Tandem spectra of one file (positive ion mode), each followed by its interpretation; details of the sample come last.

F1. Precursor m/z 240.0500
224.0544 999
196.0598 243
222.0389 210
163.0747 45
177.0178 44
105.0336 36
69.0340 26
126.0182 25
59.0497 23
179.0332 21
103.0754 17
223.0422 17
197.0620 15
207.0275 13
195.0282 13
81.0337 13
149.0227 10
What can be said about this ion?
Tentative composition C10H10NO6+. RT = 447 s

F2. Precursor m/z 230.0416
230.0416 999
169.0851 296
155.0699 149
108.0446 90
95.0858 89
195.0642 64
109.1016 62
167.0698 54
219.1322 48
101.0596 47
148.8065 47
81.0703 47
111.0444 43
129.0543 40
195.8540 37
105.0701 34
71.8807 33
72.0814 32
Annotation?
Ion formula C10H9NNaO4+; adduct and structure open. This ion alone may not settle the call. RT = 452 s

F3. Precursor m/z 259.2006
202.1223 999
72.0813 698 C4H10N+
160.1329 698 C8H18NO2+
86.0967 587 C5H12N+
131.0491 163 C9H7O+
146.1177 144 C7H16NO2+
130.0651 86 C9H8N+
191.0588 76
113.9639 72
195.9582 59
101.0602 59 C5H9O2+
203.1256 58
129.1387 55 C7H17N2+
84.9604 54
172.9421 52
154.9327 50
247.0649 41
191.0383 39
203.2605 37
72.9168 37
159.1180 37
220.9670 35
238.0396 35
115.0415 34
111.0437 34
69.0704 29
55.0549 29
What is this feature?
Tentative composition C13H27N2O3+. This scan alone may not settle the call. RT = 439 s

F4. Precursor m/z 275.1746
228.1376 999 C15H18NO+
131.0489 893 C9H7O+
275.1746 567 C16H23N2O2+ (precursor)
84.0811 481 C5H10N+
98.0966 239 C6H12N+
127.1230 129 C7H15N2+
72.0812 127 C4H10N+
70.0656 120 C4H8N+
72.0449 88 C3H6NO+
229.1414 88
114.0913 76 C6H12NO+
110.0969 51 C7H12N+
145.1331 46 C7H17N2O+
228.1153 44
58.0658 34
96.0809 34
113.9643 22
88.0757 22
210.9509 21
50.9848 21
Best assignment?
Tentative composition C16H23N2O2+. This ion alone may not settle the call. RT = 443 s

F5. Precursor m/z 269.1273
251.1173 999 C16H15N2O+
269.1279 644 C16H17N2O2+ (precursor)
236.0949 380 C15H12N2O+•
223.1232 341 C15H15N2+
149.0235 337
196.1000 329 C13H12N2+•
130.0648 99 C9H8N+
238.0857 79 C15H12NO2+
183.0915 75 C12H11N2+
211.0424 74
174.0373 73
252.1221 70
148.9895 69
177.0537 57
140.0709 56 C7H10NO2+
264.7580 54
58.0224 47
78.9011 43
64.0358 41
Which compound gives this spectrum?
C16H17N2O2+; most likely C16H16N2O2 as [M+H]+. No structure assigned. RT = 412 s.
Possible structures for C16H16N2O2 [M+H]+ (probability): Rugulovasine B, CNC1Cc2c[nH]c3cccc(c23)C12C=C(C)C(=O)O2 14% | CC1=CC2(O)c3cccc4[nH]cc(c34)CC2N(C)C1=O 14% | CN1CC(C(=O)O)=CC2c3cccc4[nH]cc(c34)CC21 3% | other 69%

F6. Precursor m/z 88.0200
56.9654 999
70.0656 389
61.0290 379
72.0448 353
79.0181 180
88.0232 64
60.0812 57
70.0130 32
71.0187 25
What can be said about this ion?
No formula scored well. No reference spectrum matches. RT = 364 s

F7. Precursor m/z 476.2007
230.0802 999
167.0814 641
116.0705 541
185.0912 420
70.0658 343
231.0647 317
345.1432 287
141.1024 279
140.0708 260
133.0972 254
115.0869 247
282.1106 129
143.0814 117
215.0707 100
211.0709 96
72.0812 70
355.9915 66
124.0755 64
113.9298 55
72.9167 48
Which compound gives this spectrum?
Fragments with one fitting formula: 143.0814 C6H11N2O2+, 141.1024 C7H13N2O+, 140.0708 C7H10NO2+, 133.0972 C5H13N2O2+, 116.0705 C5H10NO2+, 115.0869 C5H11N2O+, 72.0812 C4H10N+, 70.0658 C4H8N+. Ranked ion formulas (unconfirmed): C23H30N3O8+ 0.09. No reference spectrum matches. RT = 454 s

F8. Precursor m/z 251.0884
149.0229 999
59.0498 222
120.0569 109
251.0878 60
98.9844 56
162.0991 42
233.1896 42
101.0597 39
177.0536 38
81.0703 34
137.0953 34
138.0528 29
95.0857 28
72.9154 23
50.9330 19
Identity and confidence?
Fragments with one fitting formula: 59.0498 C3H7O+. Ranked ion formulas (unconfirmed): C11H16NaO5+ 0.09. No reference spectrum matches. RT = 439 s

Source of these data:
Organisms in the study include: Bacteria, Fungi
Mass spectrometer: Q Exactive Plus
This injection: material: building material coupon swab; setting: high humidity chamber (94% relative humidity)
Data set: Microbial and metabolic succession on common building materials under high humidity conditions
